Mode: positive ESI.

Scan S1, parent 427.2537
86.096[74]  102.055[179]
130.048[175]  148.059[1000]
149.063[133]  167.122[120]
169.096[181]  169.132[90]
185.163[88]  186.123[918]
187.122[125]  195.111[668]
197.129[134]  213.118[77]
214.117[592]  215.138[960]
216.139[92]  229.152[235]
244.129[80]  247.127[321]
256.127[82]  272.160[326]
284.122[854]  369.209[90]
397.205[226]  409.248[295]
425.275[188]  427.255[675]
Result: Tentative composition C20H35N4O6+. (p = 0.80). Eluted at 153 s.

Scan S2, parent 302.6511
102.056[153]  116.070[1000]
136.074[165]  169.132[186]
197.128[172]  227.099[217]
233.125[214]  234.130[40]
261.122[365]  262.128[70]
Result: Small ions: 102.056 C4H8NO2+. Eluted at 142 s.

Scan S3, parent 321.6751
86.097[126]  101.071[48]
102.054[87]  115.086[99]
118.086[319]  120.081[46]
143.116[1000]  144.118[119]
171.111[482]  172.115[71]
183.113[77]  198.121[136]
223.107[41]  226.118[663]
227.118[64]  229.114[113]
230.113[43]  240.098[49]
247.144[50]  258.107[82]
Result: Small ions: 118.086 C5H12NO2+, 115.086 C5H11N2O+, 102.054 C4H8NO2+, 86.097 C5H12N+. Eluted at 150 s.

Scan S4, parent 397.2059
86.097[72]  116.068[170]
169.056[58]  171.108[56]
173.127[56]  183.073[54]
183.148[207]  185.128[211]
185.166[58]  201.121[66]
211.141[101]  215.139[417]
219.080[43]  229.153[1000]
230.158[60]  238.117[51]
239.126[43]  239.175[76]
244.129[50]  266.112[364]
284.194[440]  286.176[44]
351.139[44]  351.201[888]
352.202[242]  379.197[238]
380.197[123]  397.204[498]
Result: Neutral losses: H2O to 379.197, CH2O2 to 351.201. C18H29N4O6+; most likely C18H28N4O6 as [M+H]+. No structure assigned. (p = 0.86). Eluted at 150 s.
Possible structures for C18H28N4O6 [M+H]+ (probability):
CCC(C)C(NC(=O)C1CCCN1C(=O)CNC(=O)C1CCC(=O)N1)C(=O)O (in silico) 0.06
CC(C)CC(NC(=O)C1CCCN1C(=O)CNC(=O)C1CCC(=O)N1)C(=O)O (in silico) 0.04
none of these 0.90

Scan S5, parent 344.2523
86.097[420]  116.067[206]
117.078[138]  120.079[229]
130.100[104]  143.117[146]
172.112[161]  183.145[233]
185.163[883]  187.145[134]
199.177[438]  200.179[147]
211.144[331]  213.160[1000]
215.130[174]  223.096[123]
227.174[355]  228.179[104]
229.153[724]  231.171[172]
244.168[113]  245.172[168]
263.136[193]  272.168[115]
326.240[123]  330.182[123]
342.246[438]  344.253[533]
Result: Neutral losses: H2O to 326.240. C17H34N3O4+; most likely C17H33N3O4 as [M+H]+. No structure assigned. Class: Polypeptides. A better scan would help confirm this. (p = 0.93). Eluted at 160 s.

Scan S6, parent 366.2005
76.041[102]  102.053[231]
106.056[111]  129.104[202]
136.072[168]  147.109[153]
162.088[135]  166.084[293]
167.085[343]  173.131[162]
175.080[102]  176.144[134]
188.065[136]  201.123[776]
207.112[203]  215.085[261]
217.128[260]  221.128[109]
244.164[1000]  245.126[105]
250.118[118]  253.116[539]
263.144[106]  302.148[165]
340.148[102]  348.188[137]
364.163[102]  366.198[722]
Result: Neutral losses: H2O to 348.188. Tentative composition C18H28N3O5+. (p = 0.57). Eluted at 148 s.
Possible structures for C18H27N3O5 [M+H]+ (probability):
Leu-Ser-Phe, CC(C)CC(N)C(=O)NC(CO)C(=O)NC(Cc1ccccc1)C(=O)O 0.14
Ser-Leu-Phe, CC(C)CC(NC(=O)C(N)CO)C(=O)NC(Cc1ccccc1)C(=O)O 0.08
Val-Thr-Phe, CC(C)C(N)C(=O)NC(C(=O)NC(Cc1ccccc1)C(=O)O)C(C)O 0.06
CC(C)CC(NC(=O)C(O)CN)C(=O)NC(Cc1ccccc1)C(=O)O 0.03
none of these 0.69

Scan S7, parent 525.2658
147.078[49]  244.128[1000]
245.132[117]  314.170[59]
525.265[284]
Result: C23H37N6O8+; most likely C23H36N6O8 as [M+H]+. No structure assigned. (p = 0.87). Eluted at 145 s.
Possible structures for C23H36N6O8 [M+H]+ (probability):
CC(C)CC(NC(=O)CNC(=O)C1CCC(=O)N1)C(=O)N1CCCC1C(=O)NC(CCC(N)=O)C(=O)O (in silico) 0.06
CCC(C)C(NC(=O)CNC(=O)C1CCC(=O)N1)C(=O)N1CCCC1C(=O)NC(CCC(N)=O)C(=O)O (in silico) 0.04
none of these 0.90

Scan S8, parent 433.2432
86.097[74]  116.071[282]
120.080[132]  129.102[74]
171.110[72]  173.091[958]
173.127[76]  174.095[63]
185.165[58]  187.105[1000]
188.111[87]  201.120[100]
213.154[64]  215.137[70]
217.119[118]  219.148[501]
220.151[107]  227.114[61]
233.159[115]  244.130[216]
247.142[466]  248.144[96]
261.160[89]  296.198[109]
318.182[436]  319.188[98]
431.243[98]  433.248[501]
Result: [M+H]+ of C22H32N4O5; a weak lead is CC(NC(=O)C(NC(=O)C(N)Cc1ccccc1)C(C)C)C(=O)N1CCCC1C(=O)O or something close to it. (p = 0.50). Eluted at 146 s.
Possible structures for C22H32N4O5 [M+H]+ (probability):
CC(NC(=O)C(NC(=O)C(N)Cc1ccccc1)C(C)C)C(=O)N1CCCC1C(=O)O 0.38
none of these 0.62

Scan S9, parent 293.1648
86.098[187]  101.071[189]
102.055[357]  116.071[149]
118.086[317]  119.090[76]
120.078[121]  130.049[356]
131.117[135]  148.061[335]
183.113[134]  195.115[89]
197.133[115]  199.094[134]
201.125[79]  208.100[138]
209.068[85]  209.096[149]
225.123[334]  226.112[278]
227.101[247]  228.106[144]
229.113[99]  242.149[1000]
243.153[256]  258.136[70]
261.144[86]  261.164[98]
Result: Small ions: 118.086 C5H12NO2+, 116.071 C5H10NO2+, 102.055 C4H8NO2+, 101.071 C4H9N2O+, 86.098 C5H12N+. Possible markers: 86.098 (leucine or isoleucine immonium). Eluted at 141 s.

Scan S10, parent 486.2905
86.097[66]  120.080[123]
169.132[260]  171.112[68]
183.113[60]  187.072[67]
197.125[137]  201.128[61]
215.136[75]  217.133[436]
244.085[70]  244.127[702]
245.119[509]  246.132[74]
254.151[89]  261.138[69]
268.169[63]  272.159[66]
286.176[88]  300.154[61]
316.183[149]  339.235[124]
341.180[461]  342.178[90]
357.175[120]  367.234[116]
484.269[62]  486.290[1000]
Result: Tentative composition C22H40N5O7+. A better scan would help confirm this. (p = 0.74). Eluted at 137 s.

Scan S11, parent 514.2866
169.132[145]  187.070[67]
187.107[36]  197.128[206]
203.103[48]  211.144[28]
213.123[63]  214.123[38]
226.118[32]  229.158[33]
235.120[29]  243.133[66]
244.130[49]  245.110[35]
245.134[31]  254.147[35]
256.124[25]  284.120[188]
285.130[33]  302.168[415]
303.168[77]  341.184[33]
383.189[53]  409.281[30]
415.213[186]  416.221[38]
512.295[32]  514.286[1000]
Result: Tentative composition C23H40N5O8+. (p = 0.69). Eluted at 141 s.

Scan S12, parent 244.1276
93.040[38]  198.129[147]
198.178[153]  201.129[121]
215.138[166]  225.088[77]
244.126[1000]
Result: Tentative composition C10H18N3O4+. A better scan would help confirm this. Eluted at 156 s.

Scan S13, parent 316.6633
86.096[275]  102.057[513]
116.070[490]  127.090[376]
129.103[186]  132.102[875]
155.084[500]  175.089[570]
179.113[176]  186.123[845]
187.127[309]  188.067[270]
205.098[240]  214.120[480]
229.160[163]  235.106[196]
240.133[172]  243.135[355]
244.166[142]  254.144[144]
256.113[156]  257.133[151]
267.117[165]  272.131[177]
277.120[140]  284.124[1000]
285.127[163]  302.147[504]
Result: Small ions: 116.070 C5H10NO2+, 86.096 C5H12N+. Possible markers: 86.096 (leucine or isoleucine immonium). Eluted at 144 s.

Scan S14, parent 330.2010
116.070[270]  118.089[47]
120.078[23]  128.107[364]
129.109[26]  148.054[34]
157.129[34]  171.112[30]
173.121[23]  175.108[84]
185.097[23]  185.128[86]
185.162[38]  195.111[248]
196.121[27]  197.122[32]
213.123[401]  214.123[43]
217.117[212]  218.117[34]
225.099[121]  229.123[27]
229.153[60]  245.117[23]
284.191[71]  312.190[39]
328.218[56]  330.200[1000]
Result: Tentative composition C15H28N3O5+. (p = 0.77). Eluted at 158 s.

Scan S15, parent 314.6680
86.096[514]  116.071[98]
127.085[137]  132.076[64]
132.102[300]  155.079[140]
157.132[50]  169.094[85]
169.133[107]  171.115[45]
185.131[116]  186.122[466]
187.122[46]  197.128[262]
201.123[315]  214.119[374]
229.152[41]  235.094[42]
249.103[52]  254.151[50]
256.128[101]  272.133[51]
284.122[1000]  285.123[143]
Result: Small ions: 86.096 C5H12N+. Possible markers: 86.096 (leucine or isoleucine immonium). Eluted at 146 s.

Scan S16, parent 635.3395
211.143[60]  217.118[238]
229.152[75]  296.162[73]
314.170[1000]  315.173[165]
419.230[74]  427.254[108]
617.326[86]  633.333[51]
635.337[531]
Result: C30H47N6O9+; most likely C30H46N6O9 as [M+H]+. No structure assigned. (p = 0.90). Eluted at 162 s.
Possible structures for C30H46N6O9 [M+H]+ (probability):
CC(C)CC(NC(=O)C1CCCN1C(=O)C1CCC(=O)N1)C(=O)N1CCCC1C(=O)N1CCCC1C(=O)NC(C(=O)O)C(C)O (in silico) 0.13
CCC(C)C(NC(=O)C1CCCN1C(=O)C1CCC(=O)N1)C(=O)N1CCCC1C(=O)N1CCCC1C(=O)NC(C(=O)O)C(C)O (in silico) 0.03
none of these 0.84

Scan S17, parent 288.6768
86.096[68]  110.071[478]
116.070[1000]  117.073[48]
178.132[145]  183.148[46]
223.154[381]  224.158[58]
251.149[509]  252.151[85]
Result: Small ions: 86.096 C5H12N+. Eluted at 152 s.

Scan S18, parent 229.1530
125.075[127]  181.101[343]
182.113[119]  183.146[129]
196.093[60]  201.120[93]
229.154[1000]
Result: Neutral losses: CH2O2 to 183.146. Tentative composition C11H21N2O3+. May be an in-source fragment. Eluted at 162 s.

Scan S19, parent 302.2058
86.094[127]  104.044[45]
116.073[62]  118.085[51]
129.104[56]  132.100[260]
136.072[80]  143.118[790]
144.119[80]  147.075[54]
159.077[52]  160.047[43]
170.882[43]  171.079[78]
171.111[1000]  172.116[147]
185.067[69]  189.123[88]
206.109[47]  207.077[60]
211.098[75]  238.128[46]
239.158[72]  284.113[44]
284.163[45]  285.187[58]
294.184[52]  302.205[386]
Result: C14H28N3O4+; most likely C14H27N3O4 as [M+H]+. No structure assigned. A better scan would help confirm this. (p = 0.92). Eluted at 151 s.
Possible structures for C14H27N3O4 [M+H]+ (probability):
Gly-Leu-Ile, CCC(C)C(NC(=O)C(CC(C)C)NC(=O)CN)C(=O)O 0.06
Gly-Leu-Leu, CC(C)CC(NC(=O)C(CC(C)C)NC(=O)CN)C(=O)O 0.05
CC(C)CC(N)C(=O)NCC(=O)NC(CC(C)C)C(=O)O 0.04
Gly-Ile-Leu, CCC(C)C(NC(=O)CN)C(=O)NC(CC(C)C)C(=O)O 0.04
Gly-Ile-Ile, CCC(C)C(NC(=O)C(NC(=O)CN)C(C)CC)C(=O)O 0.04
none of these 0.77

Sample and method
Species: Staphylococcus lugdunensis
MS platform: maXis
Sample: medium: Tryptic Soy Broth; extract: methanol; material: bacterial culture supernatant extract; setting: healthy human skin isolate
Dataset: Staphylococcus healthy skin isolates
MassIVE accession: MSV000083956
